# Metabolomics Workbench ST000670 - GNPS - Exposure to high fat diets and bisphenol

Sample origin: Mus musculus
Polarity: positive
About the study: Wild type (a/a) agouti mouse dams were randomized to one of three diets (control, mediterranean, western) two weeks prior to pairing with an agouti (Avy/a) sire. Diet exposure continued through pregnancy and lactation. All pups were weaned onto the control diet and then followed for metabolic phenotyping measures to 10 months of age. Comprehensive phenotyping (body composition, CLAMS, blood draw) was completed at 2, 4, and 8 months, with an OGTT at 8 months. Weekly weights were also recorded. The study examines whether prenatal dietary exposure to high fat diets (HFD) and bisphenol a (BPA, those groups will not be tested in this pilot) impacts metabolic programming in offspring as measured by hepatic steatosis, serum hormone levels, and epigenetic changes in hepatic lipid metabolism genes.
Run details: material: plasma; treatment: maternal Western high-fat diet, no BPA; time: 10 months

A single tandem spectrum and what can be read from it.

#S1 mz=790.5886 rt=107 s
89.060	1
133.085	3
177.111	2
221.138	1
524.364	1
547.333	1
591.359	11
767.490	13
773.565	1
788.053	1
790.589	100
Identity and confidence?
Best ion formula, uncertain: C39H84NO14+. This spectrum alone may not be enough to confirm it. Estimated probability 0.51.
Candidates for C39H80O14 [M+NH4]+, with the chance of each: CCCCCCCCCCCCCOCCOCCOCCOCCOCCOCCOCCOCCOCCOCCOCCOCCOCCO (12%) | not listed (88%)
Peak formulas, by exact mass: 790.589 = precursor | 773.565 = C39H81O14+ (NH3 lost) | 591.359 = C26H55O14+ | 221.138 = C10H21O5+ | 177.111 = C8H17O4+ | 133.085 = C6H13O3+ | 89.060 = C4H9O2+
